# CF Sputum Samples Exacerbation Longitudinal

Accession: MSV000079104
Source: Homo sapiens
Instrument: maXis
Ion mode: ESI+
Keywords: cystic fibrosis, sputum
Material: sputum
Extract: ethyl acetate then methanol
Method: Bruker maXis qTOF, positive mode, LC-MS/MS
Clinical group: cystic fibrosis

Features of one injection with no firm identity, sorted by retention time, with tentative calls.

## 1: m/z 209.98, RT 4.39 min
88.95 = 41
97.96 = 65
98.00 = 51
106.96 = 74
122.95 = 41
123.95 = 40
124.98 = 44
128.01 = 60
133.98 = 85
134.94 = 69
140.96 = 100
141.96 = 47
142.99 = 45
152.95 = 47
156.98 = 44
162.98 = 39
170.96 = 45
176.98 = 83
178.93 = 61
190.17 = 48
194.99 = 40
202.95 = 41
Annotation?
Reads as inorganic or metal-containing ion.

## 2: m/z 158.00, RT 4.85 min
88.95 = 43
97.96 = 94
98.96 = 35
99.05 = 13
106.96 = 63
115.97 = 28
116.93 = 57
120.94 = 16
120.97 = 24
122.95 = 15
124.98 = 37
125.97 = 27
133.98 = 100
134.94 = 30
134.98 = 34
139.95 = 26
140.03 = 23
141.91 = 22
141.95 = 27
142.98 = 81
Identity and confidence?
Reads as inorganic or metal-containing ion.

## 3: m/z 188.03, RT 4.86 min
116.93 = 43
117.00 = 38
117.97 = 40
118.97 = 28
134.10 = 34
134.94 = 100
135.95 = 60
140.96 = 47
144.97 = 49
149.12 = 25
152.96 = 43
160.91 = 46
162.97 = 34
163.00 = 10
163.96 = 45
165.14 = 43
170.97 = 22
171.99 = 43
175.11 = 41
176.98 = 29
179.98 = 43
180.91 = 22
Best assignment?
Reads as inorganic or metal-containing ion.

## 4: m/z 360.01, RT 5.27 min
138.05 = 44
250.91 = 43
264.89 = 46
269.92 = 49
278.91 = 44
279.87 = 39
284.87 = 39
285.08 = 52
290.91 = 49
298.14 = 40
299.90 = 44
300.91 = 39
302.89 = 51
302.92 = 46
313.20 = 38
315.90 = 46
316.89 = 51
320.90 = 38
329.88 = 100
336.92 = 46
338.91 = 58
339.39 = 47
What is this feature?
Reads as inorganic or metal-containing ion.

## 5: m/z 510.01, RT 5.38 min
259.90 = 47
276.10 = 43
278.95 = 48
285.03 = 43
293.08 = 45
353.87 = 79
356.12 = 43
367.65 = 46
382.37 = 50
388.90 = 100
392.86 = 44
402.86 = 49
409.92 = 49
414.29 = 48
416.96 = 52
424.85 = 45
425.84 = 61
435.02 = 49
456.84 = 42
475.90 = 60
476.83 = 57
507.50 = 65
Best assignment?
Reads as inorganic or metal-containing ion.

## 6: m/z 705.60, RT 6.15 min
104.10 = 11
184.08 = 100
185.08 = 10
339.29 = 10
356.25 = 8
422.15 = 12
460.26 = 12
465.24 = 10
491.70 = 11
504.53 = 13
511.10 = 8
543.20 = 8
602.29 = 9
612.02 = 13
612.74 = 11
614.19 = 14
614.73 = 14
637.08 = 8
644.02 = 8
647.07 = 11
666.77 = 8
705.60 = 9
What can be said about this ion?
Likely formula C39H81N2O6P ([M+H]+, ion C39H82N2O6P+).

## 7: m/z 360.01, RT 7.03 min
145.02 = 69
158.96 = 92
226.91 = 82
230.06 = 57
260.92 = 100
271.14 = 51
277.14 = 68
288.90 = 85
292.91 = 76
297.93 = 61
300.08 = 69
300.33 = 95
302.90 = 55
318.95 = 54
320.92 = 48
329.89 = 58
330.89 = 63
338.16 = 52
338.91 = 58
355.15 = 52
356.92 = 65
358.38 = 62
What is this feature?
Reads as inorganic or metal-containing ion.

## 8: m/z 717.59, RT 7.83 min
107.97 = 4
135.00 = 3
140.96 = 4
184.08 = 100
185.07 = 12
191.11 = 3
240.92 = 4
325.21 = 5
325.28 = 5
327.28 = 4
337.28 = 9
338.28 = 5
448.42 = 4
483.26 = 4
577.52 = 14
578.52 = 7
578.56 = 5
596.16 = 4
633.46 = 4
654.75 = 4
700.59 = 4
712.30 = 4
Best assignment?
Tentative composition C40H82N2O6P+.

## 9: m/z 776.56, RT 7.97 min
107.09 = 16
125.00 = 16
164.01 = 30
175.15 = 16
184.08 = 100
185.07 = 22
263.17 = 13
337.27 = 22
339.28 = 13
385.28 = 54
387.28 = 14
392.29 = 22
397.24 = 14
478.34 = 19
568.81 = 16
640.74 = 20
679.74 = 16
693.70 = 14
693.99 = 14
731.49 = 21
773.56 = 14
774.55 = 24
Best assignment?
Tentative composition C45H79NO7P+.

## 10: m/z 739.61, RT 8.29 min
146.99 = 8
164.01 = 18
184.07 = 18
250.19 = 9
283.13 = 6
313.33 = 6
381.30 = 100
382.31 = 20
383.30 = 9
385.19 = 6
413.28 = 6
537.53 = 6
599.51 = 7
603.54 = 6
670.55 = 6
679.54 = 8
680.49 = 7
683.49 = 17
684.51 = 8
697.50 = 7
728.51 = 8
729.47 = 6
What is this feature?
Tentative composition C42H84NaO8+. This scan alone may not settle the call.

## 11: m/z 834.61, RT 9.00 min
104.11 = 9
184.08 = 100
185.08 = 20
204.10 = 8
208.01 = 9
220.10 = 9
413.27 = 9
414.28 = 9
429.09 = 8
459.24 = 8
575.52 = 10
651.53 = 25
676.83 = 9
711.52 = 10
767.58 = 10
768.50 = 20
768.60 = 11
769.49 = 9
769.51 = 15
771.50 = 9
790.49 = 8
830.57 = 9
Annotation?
A weak lead: PC 40:6, C48H84NO8P, [M+H]+.

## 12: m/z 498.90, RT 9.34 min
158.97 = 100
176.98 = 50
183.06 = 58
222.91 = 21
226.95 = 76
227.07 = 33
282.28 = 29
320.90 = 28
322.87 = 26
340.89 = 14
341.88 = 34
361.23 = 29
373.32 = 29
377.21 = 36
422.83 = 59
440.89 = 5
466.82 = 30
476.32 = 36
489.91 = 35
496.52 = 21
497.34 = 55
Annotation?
Reads as inorganic or metal-containing ion.

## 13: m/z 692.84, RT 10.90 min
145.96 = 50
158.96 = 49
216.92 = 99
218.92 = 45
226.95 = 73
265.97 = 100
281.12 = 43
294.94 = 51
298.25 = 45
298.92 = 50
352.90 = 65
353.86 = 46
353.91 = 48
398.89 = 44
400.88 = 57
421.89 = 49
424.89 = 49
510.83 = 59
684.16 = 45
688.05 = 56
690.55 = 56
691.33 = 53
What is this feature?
Reads as inorganic or metal-containing ion.

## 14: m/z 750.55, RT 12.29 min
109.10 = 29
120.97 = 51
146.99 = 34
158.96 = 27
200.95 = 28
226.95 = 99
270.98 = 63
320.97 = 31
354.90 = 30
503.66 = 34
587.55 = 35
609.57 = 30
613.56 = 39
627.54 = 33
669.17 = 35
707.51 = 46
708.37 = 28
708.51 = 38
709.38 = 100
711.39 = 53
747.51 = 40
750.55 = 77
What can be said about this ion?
Tentative composition C41H78NNaO7P+. This ion alone may not settle the call.

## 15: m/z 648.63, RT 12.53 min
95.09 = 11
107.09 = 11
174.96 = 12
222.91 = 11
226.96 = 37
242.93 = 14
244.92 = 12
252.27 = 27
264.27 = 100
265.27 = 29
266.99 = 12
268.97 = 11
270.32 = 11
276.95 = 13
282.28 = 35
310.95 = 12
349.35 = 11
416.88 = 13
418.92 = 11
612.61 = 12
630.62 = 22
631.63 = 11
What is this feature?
Likely the lipid Cer 42:2;O2 (C42H81NO3, [M+H]+).

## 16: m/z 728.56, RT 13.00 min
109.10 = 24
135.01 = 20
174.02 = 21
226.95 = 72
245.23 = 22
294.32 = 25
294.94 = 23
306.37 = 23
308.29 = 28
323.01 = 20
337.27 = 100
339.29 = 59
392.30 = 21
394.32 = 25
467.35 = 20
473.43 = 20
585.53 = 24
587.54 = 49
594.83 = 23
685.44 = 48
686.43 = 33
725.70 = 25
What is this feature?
Tentative composition C41H79NO7P+.

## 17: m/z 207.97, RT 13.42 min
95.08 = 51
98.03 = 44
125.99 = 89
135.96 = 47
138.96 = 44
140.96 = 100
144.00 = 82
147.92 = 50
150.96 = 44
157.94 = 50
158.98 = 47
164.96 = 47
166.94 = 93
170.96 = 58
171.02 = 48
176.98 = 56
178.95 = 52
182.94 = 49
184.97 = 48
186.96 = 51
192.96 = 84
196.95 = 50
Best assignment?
Reads as inorganic or metal-containing ion.

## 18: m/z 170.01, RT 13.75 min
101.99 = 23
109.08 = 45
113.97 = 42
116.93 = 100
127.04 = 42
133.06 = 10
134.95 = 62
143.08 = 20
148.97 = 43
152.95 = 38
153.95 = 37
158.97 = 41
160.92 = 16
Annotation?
Reads as inorganic or metal-containing ion.

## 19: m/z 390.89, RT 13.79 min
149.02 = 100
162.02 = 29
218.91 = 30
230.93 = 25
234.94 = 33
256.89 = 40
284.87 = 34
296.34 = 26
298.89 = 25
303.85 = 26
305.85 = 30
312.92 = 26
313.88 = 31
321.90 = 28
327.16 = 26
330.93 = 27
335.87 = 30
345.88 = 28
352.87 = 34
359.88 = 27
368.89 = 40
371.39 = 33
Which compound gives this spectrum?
Reads as inorganic or metal-containing ion.
